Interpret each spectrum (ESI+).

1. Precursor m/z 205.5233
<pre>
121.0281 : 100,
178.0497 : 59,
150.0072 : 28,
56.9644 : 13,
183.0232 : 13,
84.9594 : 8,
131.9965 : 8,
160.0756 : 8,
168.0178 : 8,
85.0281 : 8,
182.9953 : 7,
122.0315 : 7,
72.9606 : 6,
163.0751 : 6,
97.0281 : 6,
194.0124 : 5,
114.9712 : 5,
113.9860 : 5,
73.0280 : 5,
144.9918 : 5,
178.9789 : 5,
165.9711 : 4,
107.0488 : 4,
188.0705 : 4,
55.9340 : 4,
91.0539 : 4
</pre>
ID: No annotation. Collision energy 30.

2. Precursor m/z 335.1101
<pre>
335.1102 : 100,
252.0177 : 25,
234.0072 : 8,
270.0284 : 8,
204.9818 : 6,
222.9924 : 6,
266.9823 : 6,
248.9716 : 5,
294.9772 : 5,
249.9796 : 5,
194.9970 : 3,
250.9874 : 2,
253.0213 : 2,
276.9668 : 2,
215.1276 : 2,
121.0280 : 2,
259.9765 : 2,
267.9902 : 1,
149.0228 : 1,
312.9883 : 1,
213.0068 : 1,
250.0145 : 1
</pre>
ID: Reads as metal adduct ion. Collision energy 20.

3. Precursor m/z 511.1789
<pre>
379.1363 : 100 [C15H19N6O6+],
216.0881 : 61 [C10H10N5O+],
286.0937 : 48 [C13H12N5O3+],
431.0713 : 18,
347.1099 : 15,
361.1257 : 12,
333.1311 : 8 [C14H17N6O4+],
204.0884 : 7 [C9H10N5O+],
258.0986 : 7,
246.0985 : 5,
315.1202 : 5 [C14H15N6O3+]
</pre>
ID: Ion C20H27N6O10+, likely [M+H]+ of C20H26N6O10; structure open. Collision energy 30.
Chance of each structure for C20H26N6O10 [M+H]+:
COC(=O)NC(C(=O)O)C(O)Cc1c(C)nc2n(C)c3c(ncn3C3OC(CO)C(O)C3O)c(=O)n12: 43%
not listed: 57%

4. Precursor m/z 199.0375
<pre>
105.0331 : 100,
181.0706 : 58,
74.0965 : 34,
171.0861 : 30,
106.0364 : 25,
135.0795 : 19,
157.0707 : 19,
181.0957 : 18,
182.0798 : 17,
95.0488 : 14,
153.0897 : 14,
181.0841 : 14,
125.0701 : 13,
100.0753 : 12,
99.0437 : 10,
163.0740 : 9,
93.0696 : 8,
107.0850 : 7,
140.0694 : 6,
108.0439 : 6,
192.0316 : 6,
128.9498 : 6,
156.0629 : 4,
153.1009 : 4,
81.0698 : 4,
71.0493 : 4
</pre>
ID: Unassigned. Collision energy 15.

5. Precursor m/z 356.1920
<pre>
103.0392 : 100 [C4H7O3+],
265.1286 : 25 [C11H21O7+],
103.0756 : 18 [C5H11O2+],
163.0968 : 12 [C7H15O4+],
235.1181 : 12 [C10H19O6+],
147.0653 : 11 [C6H11O4+],
151.0393 : 11 [C8H7O3+],
191.0916 : 11 [C8H15O5+],
87.0441 : 9 [C4H7O2+],
180.1018 : 7 [C10H14NO2+],
207.1229 : 7 [C9H19O5+],
298.0956 : 6,
59.0492 : 6 [C3H7O+],
119.0703 : 5 [C5H11O3+],
180.0655 : 4 [C9H10NO3+]
</pre>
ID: [M+NH4]+ of C14H26O9; best candidate, uncertain: CCOC(=O)COCCOCCOCCOCCOCC(=O)O. Class: Carboxylic acids and derivatives. Collision energy 25.
Chance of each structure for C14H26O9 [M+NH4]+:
CCOC(=O)COCCOCCOCCOCCOCC(=O)O: 68%
not listed: 32%

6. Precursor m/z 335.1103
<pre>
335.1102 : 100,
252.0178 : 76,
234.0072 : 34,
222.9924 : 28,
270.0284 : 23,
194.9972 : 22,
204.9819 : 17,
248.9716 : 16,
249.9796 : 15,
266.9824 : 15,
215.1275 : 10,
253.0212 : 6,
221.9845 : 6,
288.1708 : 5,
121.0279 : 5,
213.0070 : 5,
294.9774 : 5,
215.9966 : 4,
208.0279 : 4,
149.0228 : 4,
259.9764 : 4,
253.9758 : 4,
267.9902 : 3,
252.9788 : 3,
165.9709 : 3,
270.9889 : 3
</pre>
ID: Reads as metal adduct ion. Collision energy 25.

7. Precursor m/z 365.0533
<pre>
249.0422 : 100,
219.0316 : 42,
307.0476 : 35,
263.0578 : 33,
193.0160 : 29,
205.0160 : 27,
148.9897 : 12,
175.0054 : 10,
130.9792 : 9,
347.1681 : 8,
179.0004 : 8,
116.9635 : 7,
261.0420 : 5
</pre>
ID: Reads as inorganic or metal-containing ion. A better scan would help confirm this. Collision energy 40.

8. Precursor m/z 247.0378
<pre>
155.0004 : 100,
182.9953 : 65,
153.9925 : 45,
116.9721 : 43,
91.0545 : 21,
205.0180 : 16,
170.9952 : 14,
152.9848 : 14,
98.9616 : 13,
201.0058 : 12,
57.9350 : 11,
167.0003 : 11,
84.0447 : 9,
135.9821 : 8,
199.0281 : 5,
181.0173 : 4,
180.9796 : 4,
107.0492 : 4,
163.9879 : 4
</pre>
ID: Fragments with one fitting formula: 91.0545 C7H7+, 84.0447 C4H6NO+. Possible markers: 91.0545 (benzyl or tropylium). Collision energy 40.

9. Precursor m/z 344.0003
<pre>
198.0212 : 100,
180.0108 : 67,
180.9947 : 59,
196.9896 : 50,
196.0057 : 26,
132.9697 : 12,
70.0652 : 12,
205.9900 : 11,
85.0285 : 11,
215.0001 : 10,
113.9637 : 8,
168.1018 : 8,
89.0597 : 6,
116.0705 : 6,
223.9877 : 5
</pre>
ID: Likely iron adduct ion: FeC18H10NO3+. Collision energy 40.

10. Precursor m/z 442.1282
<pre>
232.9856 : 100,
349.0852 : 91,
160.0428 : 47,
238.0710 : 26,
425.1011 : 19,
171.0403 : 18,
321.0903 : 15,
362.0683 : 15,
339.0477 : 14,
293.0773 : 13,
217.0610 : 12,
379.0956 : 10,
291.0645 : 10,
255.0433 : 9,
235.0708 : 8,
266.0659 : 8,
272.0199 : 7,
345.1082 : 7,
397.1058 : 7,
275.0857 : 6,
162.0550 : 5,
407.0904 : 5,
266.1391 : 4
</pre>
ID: Neutral losses: NH3 to 425.1011. Fragments with one fitting formula: 171.0403 C6H7N2O4+. Collision energy 25.

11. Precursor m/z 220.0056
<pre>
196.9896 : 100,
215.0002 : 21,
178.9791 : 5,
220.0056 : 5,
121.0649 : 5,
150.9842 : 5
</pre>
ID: Likely iron adduct ion: FeC9H10NO2+. Collision energy 25.

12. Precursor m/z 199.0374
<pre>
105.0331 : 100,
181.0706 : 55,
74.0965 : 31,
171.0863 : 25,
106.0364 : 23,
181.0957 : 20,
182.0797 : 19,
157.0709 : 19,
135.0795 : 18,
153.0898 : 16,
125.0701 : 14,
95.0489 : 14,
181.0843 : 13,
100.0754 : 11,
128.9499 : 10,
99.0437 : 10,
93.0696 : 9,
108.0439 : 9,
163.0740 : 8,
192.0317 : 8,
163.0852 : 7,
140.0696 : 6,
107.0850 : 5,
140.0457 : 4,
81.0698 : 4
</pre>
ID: Fragments with one fitting formula: 95.0489 C6H7O+. Collision energy 25.

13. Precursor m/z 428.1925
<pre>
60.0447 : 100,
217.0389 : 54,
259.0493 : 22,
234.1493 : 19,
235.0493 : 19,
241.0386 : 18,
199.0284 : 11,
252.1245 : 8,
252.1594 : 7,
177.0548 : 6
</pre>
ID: Composition C20H30NO9+; not identified further. A better scan would help confirm this. Collision energy 30.

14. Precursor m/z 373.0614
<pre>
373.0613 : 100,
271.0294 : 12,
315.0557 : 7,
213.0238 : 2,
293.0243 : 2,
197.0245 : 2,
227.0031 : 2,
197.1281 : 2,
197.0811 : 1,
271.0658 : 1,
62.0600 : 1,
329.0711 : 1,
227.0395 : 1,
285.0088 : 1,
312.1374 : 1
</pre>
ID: Neutral losses: C6H10O4 to 227.0031. Fragments with one fitting formula: 62.0600 C2H8NO+. Collision energy 15.

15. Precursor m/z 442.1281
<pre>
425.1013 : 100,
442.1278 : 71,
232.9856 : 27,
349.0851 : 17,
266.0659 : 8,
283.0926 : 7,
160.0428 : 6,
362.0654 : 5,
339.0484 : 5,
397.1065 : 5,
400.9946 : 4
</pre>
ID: Neutral losses: NH3 to 425.1013. Collision energy 10.

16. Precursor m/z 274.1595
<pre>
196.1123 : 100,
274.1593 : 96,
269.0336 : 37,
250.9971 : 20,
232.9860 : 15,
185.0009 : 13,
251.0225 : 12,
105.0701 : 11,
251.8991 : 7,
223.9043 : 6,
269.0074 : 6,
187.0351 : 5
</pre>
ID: Neutral losses: C6H6 to 196.1123. Collision energy 20.

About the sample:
Organism listed for the study: Homo sapiens
Study: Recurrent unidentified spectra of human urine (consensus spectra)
